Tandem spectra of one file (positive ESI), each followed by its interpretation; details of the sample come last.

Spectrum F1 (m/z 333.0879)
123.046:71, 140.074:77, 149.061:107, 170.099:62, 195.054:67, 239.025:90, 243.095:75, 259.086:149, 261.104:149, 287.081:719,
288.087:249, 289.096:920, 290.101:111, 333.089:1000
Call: C19H13N2O4+; most likely C19H12N2O4 as [M+H]+. No structure assigned. Confidence 0.83. RT = 3.0 min.
Candidates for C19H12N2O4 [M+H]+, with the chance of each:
O=C(O)C1=C2C(O)=Nc3cccc(c32)C2(C1)C(O)=Nc1ccccc12, p=0.13
O=C(O)c1c2[nH]c3ccc(O)cc3c2cc2[nH]c3ccc(O)cc3c12, p=0.07
other, p=0.80
Peaks:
333.089 precursor
289.096 C18H13N2O2+ loss of CO2
287.081 C18H11N2O2+ loss of CH2O2
259.086 C17H11N2O+ loss of C2H2O3

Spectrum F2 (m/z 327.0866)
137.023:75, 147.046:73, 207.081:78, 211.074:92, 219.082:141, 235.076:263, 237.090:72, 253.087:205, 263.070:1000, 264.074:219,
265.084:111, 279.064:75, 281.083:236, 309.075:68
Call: C18H15O6+; most likely C18H14O6 as [M+H]+. No structure assigned. Confidence 0.84. RT = 3.0 min.
Peaks:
309.075 C18H13O5+ loss of H2O
279.064 C17H11O4+ loss of CH4O2
263.070 C17H11O3+ loss of CH2O2 + H2O
253.087 C16H13O3+ loss of C2H2O3
235.076 C16H11O2+ loss of C2H4O4
219.082 C16H11O+ loss of C2H4O5
207.081 C15H11O+ loss of C3H4O5
137.023 C7H5O3+ loss of C11H10O3

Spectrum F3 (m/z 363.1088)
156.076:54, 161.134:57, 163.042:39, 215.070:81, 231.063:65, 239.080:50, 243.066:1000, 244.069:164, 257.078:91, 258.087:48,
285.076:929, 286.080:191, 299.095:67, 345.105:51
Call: The ion is C18H19O8+. This scan alone may not settle the call. Confidence 0.93. RT = 3.2 min.
Peaks:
285.076 C16H13O5+ loss of C2H6O3
243.066 C14H11O4+ loss of C4H8O4
215.070 C13H11O3+ loss of C5H8O5

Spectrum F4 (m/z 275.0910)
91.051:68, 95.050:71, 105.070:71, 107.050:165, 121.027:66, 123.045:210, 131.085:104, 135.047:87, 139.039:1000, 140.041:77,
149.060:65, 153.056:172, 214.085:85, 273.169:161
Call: C15H15O5+; most likely C15H14O5 as [M+H]+. No structure assigned. Confidence 0.86. RT = 3.4 min.
Candidates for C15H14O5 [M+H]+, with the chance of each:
Luteoliflavan, Oc1cc(O)c2c(c1)OC(c1ccc(O)c(O)c1)CC2, p=0.13
Afzelechin, Oc1ccc(C2Oc3cc(O)cc(O)c3CC2O)cc1, p=0.03
other, p=0.84
Peaks:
153.056 C8H9O3+ loss of C7H6O2
149.060 C9H9O2+ loss of C6H6O3
139.039 C7H7O3+ loss of C8H8O2
131.085 C10H11+ loss of C5H4O5
107.050 C7H7O+ loss of C8H8O4
105.070 C8H9+ loss of C7H6O5
95.050 C6H7O+ loss of C9H8O4

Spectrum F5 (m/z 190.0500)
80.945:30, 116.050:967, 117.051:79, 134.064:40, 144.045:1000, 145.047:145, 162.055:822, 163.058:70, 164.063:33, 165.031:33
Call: [M+H]+ of C10H7NO3; a weak lead is Kynurenic acid, O=C(O)c1cc(=O)c2ccccc2[nH]1 or something close to it. Likely class: Quinolines and derivatives. Confidence 0.52. RT = 3.5 min.
Candidates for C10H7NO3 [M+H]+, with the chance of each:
Kynurenic acid, O=C(O)c1cc(=O)c2ccccc2[nH]1, p=0.39
8-hydroxy-2-quinolinecarboxylic acid, O=C(O)c1ccc2cccc(O)c2n1, p=0.05
other, p=0.56
Peaks:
162.055 C9H8NO2+ loss of CO
144.045 C9H6NO+ loss of CH2O2
116.050 C8H6N+ loss of C2H2O3

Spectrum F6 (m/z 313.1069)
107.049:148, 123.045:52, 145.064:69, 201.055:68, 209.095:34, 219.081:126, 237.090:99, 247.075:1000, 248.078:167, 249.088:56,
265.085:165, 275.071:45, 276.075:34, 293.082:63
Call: C18H17O5+; most likely C18H16O5 as [M+H]+. No structure assigned. Confidence 0.79. RT = 3.5 min.
Peaks:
265.085 C17H13O3+ loss of CH4O2
247.075 C17H11O2+ loss of CH6O3
219.081 C16H11O+ loss of C2H6O4
201.055 C12H9O3+ loss of C6H8O2
145.064 C10H9O+ loss of C8H8O4
107.049 C7H7O+

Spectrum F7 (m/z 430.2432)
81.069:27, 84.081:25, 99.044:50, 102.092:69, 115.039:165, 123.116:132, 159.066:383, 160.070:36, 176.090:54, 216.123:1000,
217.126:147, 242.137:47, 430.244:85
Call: Likely COC(=O)CCC(=O)OCCN1C(C)(C)CC(OC(=O)CCC(=O)OC)CC1(C)C (C21H35NO8, [M+H]+). Likely class: Carboxylic acids and derivatives. Confidence 0.78. RT = 3.5 min.
Candidates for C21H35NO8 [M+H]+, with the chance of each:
COC(=O)CCC(=O)OCCN1C(C)(C)CC(OC(=O)CCC(=O)OC)CC1(C)C, p=0.78
other, p=0.22
Peaks:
430.244 precursor
216.123 C10H18NO4+
159.066 C7H11O4+ (*CCOC(=O)CCC(=O)OC)
123.116 C9H15+
115.039 C5H7O3+ (*C(=O)CCC(=O)OC)
102.092 C5H12NO+
99.044 C5H7O2+

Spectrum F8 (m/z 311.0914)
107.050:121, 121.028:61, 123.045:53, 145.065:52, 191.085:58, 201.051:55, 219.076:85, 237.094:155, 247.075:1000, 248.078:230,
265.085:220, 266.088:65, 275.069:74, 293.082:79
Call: C18H15O5+; most likely C18H14O5 as [M+H]+. No structure assigned. Confidence 0.86. RT = 3.5 min.
Peaks:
293.082 C18H13O4+ loss of H2O
265.085 C17H13O3+ loss of CH2O2
247.075 C17H11O2+ loss of CH2O2 + H2O
145.065 C10H9O+ loss of C8H6O4
121.028 C7H5O2+ loss of C11H10O3
107.050 C7H7O+

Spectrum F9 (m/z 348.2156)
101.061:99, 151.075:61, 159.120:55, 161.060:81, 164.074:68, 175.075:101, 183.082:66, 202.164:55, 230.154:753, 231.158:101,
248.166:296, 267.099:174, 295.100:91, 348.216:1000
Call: Best ion formula, uncertain: C20H30NO4+. Confidence 0.55. RT = 3.8 min.
Peaks:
348.216 precursor
248.166 C15H22NO2+ loss of C5H8O2
230.154 C15H20NO+ loss of C5H10O3
175.075 C11H11O2+ loss of C9H19NO2
161.060 C10H9O2+ loss of C10H21NO2
151.075 C9H11O2+ loss of C11H19NO2

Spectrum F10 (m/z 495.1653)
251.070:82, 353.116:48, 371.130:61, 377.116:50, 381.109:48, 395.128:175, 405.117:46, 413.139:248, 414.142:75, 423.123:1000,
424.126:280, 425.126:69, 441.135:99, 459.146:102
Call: Best ion formula, uncertain: C27H27O9+. Confidence 0.52. RT = 3.9 min.
Peaks:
459.146 C27H23O7+ loss of 2 H2O
441.135 C27H21O6+ loss of 3 H2O
423.123 C27H19O5+ loss of H8O4
413.139 C26H21O5+ loss of CH6O4
405.117 C20H21O9+ loss of C7H6
395.128 C26H19O4+ loss of CH8O5
377.116 C26H17O3+ loss of CH10O6
371.130 C24H19O4+ loss of C3H8O5
353.116 C24H17O3+ loss of C3H10O6
251.070 C16H11O3+

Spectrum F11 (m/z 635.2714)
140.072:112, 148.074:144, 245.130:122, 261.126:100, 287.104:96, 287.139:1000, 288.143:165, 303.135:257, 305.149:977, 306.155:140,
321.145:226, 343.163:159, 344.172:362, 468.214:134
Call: C33H39N4O9+; most likely C33H38N4O9 as [M+H]+. No structure assigned. Confidence 0.72. RT = 3.9 min.
Peaks:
468.214 C25H30N3O6+ loss of C8H9NO3
344.172 C16H26NO7+
321.145 C16H21N2O5+
305.149 C16H21N2O4+
303.135 C16H19N2O4+
287.139 C16H19N2O3+
287.104 C15H15N2O4+
148.074 C7H8N4+•
140.072 C7H10NO2+

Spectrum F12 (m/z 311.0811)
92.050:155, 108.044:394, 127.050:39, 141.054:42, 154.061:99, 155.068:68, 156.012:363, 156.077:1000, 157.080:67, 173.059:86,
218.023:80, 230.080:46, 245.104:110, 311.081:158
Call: Likely Sulfadimethoxine, COc1cc(NS(=O)(=O)c2ccc(N)cc2)nc(OC)n1 (C12H14N4O4S, [M+H]+). Likely class: Benzene and substituted derivatives. Confidence 0.79. RT = 3.9 min.
Candidates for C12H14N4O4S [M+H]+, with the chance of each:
Sulfadimethoxine, COc1cc(NS(=O)(=O)c2ccc(N)cc2)nc(OC)n1, p=0.79
sulphamoprine, COc1cc(OC)nc(NS(=O)(=O)c2ccc(N)cc2)n1, p=0.09
Sulfadoxine, COc1ncnc(NS(=O)(=O)c2ccc(N)cc2)c1OC, p=0.05
other, p=0.07
Peaks:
311.081 precursor
245.104 C12H13N4O2+ loss of H2O2S
218.023 C6H8N3O4S+ (*S(=O)(=O)Nc1cc(OC)nc(OC)n1)
156.077 C6H10N3O2+ (*Nc1cc(OC)nc(OC)n1)
156.012 C6H6NO2S+ (*S(=O)(=O)c1ccc(N)cc1)
154.061 C6H8N3O2+ (*Nc1cc(OC)nc(OC)n1)
108.044 C6H6NO+
92.050 C6H6N+ (*c1ccc(N)cc1)

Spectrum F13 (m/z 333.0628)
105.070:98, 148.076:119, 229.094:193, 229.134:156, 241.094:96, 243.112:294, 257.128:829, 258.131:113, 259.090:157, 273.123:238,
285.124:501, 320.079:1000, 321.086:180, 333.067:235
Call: The ion is C12H14N4NaO4S+. Another ion of the same compound would help confirm this. Much of the strong signal is not assigned to this ion. RT = 3.9 min

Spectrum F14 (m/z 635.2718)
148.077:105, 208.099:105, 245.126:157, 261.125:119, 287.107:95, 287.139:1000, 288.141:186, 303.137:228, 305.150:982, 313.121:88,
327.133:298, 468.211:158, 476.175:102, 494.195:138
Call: C33H39N4O9+; most likely C33H38N4O9 as [M+H]+. No structure assigned. Confidence 0.70. RT = 4.0 min.
Peaks:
476.175 C30H24N2O4+•
327.133 C18H19N2O4+
305.150 C16H21N2O4+
287.139 C16H19N2O3+
287.107 C20H15O2+
261.125 C17H15N3+•
208.099 C14H12N2+•

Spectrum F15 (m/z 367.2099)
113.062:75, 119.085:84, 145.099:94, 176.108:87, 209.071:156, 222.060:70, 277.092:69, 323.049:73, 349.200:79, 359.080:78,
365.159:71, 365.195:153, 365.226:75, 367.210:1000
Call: Best ion formula, uncertain: C18H32NaO6+. This scan alone may not settle the call. RT = 4.0 min

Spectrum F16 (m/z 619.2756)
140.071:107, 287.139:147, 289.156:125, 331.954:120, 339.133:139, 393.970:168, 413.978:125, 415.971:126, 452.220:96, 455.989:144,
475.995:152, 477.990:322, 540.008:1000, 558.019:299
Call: Best ion formula, uncertain: C33H39N4O8+. This scan alone may not settle the call. Much of the strong signal is not assigned to this ion. RT = 4.1 min

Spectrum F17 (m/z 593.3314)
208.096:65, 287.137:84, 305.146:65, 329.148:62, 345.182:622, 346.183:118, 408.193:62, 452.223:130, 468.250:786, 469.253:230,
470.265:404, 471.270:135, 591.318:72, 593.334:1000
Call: [M+H]+ of C33H44N4O6; best candidate, uncertain: Urobilinogen, CCC1=C(C)C(Cc2[nH]c(Cc3[nH]c(CC4NC(=O)C(C)=C4CC)c(C)c3CCC(=O)O)c(CCC(=O)O)c2C)NC1=O. Confidence 0.56. RT = 4.1 min.
Candidates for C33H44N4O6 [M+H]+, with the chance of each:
Urobilinogen, CCC1=C(C)C(Cc2[nH]c(Cc3[nH]c(CC4NC(=O)C(C)=C4CC)c(C)c3CCC(=O)O)c(CCC(=O)O)c2C)NC1=O, p=0.56
CCC=C(C)C(Cc1[nH]c(C=C2N=C(CC3NC(=O)C(C)=C3CC)C(C)=C2CCC(=O)O)c(CCC(=O)O)c1C)NC=O, p=0.04
CCC1=C(C)C(Cc2[nH]c(Cc3[nH]c(CC4NC(=O)C(CC)=C4C)c(C)c3CCC(=O)O)c(CCC(=O)O)c2C)NC1=O, p=0.04
other, p=0.36
Peaks:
593.334 precursor
470.265 C26H36N3O5+ loss of C7H9NO
468.250 C26H34N3O5+ loss of C7H11NO
452.223 C30H30NO3+ loss of C3H15N3O3
408.193 C23H26N3O4+ loss of C10H19NO2
345.182 C19H25N2O4+
329.148 C18H21N2O4+
305.146 C11H21N4O6+
287.137 C13H21NO6+•

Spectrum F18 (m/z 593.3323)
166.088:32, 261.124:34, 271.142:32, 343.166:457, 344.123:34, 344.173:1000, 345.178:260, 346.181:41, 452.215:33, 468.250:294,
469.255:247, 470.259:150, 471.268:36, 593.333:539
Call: C33H45N4O6+; most likely C33H44N4O6 as [M+H]+. No structure assigned. Likely class: Tetrapyrroles and derivatives. Confidence 0.85. RT = 4.1 min.
Candidates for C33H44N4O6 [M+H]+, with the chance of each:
CCC1=C(C)C(=O)NC1CC1=NC(=Cc2[nH]c(CC3NC(=O)C(CC)C3C)c(C)c2CCC(=O)O)C(CCC(=O)O)=C1C (in silico), p=0.12
CCC=C(C)C(Cc1[nH]c(C=C2N=C(CC3NC(=O)C(C)=C3CC)C(C)=C2CCC(=O)O)c(CCC(=O)O)c1C)NC=O, p=0.04
other, p=0.84
Peaks:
593.333 precursor
470.259 C30H34N2O3+•
468.250 C26H34N3O5+ loss of C7H11NO
344.173 C19H24N2O4+•
343.166 C19H23N2O4+

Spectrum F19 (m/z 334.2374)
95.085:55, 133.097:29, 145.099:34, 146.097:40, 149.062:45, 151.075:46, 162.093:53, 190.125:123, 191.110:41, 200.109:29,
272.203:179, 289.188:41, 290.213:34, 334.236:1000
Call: Best ion formula, uncertain: C20H32NO3+. RT = 4.3 min

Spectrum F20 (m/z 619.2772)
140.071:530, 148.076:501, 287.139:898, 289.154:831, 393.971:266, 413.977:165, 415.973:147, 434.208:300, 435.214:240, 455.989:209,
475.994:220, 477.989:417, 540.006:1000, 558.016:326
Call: C33H39N4O8+; most likely C33H38N4O8 as [M+H]+. No structure assigned. Likely class: Tetrapyrroles and derivatives. Confidence 0.92. RT = 4.3 min.
Candidates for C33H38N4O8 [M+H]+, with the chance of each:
C=CC1=C(C)C(Cc2[nH]c(C3c4[nH]c(CC5NC(=O)C(C)=C5CCO)c(C)c4C(=O)C3C(=O)O)c(CCC(=O)O)c2C)NC1=O (in silico), p=0.20
other, p=0.80
Peaks:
435.214 C22H31N2O7+ loss of C11H8N2O
434.208 C25H28N3O4+ loss of C8H11NO4
289.154 C16H21N2O3+
287.139 C16H19N2O3+
148.076 C9H10NO+
140.071 C7H10NO2+

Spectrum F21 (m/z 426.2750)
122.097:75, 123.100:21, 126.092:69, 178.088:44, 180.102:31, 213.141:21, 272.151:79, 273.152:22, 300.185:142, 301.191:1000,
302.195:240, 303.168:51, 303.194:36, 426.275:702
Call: Best ion formula, uncertain: C25H36N3O3+. Confidence 0.69. RT = 4.4 min.
Peaks:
426.275 precursor
301.191 C18H25N2O2+ loss of C7H11NO
300.185 C18H24N2O2+•
126.092 C7H12NO+
122.097 C8H12N+

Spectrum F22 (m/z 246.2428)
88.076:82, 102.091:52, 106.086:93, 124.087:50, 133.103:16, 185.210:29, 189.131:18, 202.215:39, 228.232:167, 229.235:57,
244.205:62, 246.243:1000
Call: The ion is C14H32NO2+. Likely class: Fatty Acyls. This scan alone may not settle the call. Confidence 0.98. RT = 4.5 min.
Peaks:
246.243 precursor
228.232 C14H30NO+ loss of H2O

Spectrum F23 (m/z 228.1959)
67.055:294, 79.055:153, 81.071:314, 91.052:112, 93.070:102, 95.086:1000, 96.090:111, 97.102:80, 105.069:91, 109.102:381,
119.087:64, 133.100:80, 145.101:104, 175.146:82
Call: The ion is C13H26NO2+. This scan alone may not settle the call. Confidence 0.98. RT = 4.9 min.
Peaks:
109.102 C8H13+ loss of C5H13NO2
97.102 C7H13+ loss of C6H13NO2
95.086 C7H11+ loss of C6H15NO2
93.070 C7H9+ loss of C6H17NO2
81.071 C6H9+ loss of C7H17NO2
79.055 C6H7+ loss of C7H19NO2
67.055 C5H7+ loss of C8H19NO2

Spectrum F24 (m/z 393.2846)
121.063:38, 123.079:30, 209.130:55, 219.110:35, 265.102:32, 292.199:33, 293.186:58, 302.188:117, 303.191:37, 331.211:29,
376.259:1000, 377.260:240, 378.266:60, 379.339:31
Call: [M+NH4]+ of C21H33N3O3; best candidate, uncertain: CC(C)(C)C(=O)Nc1cc(NC(=O)C(C)(C)C)cc(NC(=O)C(C)(C)C)c1. Likely class: Benzene and substituted derivatives. Confidence 0.66. RT = 5.5 min.
Candidates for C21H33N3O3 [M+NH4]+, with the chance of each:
CC(C)(C)C(=O)Nc1cc(NC(=O)C(C)(C)C)cc(NC(=O)C(C)(C)C)c1, p=0.66
N-[3,5-bis(2-methylbutanoylamino)phenyl]-2-methylbutanamide, CCC(C)C(=O)Nc1cc(NC(=O)C(C)CC)cc(NC(=O)C(C)CC)c1, p=0.05
other, p=0.29
Peaks:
376.259 C21H34N3O3+ loss of NH3
302.188 C19H26O3+•
293.186 C16H25N2O3+ loss of C5H12N2
209.130 C11H17N2O2+ loss of C10H20N2O

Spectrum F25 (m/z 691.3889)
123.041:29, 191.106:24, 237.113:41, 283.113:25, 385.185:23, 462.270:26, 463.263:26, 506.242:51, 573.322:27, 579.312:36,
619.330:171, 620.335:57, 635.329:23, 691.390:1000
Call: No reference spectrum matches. Formula: undetermined. Precursor loses C4H8 to 635.329. RT = 6.2 min

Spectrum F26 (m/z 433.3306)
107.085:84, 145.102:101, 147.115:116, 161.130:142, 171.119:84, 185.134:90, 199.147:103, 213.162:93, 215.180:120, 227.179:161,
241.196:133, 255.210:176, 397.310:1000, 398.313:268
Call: The ion is C27H45O4+. Likely class: Steroids and steroid derivatives. This scan alone may not settle the call. Confidence 0.98. RT = 6.5 min.
Candidates, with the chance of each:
3beta,4beta-dihydroxycholest-5-en-26-oate, CC(CCCC(C)C1CCC2C3CC=C4C(O)C(O)CCC4(C)C3CCC12C)C(=O)O as [M+H]+, p=0.04
trihydroxycholestanoic acid, CC(CCCC(C)C1CCC2C3C(O)CC4CC(O)CCC4(C)C3CC(O)C12C)C(=O)O as [M+H-H2O]+, p=0.04
CC(CCCC(C)C1CC(O)C2C3C(O)CC4CC(O)CCC4(C)C3CCC12C)C(=O)O as [M+H-H2O]+, p=0.03
CC(CCCC(C)C1C(O)CC2C3C(O)CC4CC(O)CCC4(C)C3CCC21C)C(=O)O as [M+H-H2O]+, p=0.03
other, p=0.86
Peaks:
397.310 C27H41O2+ loss of 2 H2O
255.210 C19H27+ loss of C8H18O4
241.196 C18H25+ loss of C9H20O4
227.179 C17H23+
215.180 C16H23+
199.147 C15H19+
107.085 C8H11+

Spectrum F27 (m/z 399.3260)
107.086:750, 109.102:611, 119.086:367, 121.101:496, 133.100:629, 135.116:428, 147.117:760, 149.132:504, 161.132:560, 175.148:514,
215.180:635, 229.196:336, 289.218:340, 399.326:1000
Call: C27H43O2+; most likely C27H46O4 as [M+H-2H2O]+. No structure assigned. Likely class: Steroids and steroid derivatives. Confidence 0.73. RT = 6.8 min.
Candidates, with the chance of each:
3beta,7beta-Dihydroxy-5beta-cholestan-26-oic acid, CC(CCCC(C)C1CCC2C3C(O)CC4CC(O)CCC4(C)C3CCC12C)C(=O)O as [M+H-2H2O]+, p=0.21
3-hydroxy-5-cholestenoic acid, CC(CCCC(C)C1CCC2C3CC=C4CC(O)CCC4(C)C3CCC12C)C(=O)O as [M+H-H2O]+, p=0.20
other, p=0.59
Peaks:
399.326 precursor
229.196 C17H25+ loss of C10H18O2
215.180 C16H23+ loss of C11H20O2
175.148 C13H19+
161.132 C12H17+
149.132 C11H17+
147.117 C11H15+
135.116 C10H15+
121.101 C9H13+
119.086 C9H11+
109.102 C8H13+
107.086 C8H11+

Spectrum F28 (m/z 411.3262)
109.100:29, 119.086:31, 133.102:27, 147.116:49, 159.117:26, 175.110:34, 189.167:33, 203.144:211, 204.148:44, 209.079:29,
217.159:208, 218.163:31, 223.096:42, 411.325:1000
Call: Best ion formula, uncertain: C28H43O2+. This scan alone may not settle the call. Confidence 0.77. RT = 7.3 min.
Peaks:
411.325 precursor
217.159 C15H21O+ loss of C13H22O
203.144 C14H19O+
159.117 C12H15+
133.102 C10H13+
119.086 C9H11+

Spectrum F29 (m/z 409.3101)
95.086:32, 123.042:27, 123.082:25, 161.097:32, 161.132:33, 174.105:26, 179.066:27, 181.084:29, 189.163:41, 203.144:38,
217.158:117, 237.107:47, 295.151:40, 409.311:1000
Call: Best ion formula, uncertain: C28H41O2+. RT = 7.6 min

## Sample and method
Organism: Ceratotherium simum simum
MS platform: maXis
Study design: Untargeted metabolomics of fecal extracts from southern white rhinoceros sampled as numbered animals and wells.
Extract: methanol
Method: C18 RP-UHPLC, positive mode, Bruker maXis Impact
Material: feces
Study: SD Zoo - TheWilds - Maxis
Keywords: Rhino, fecal
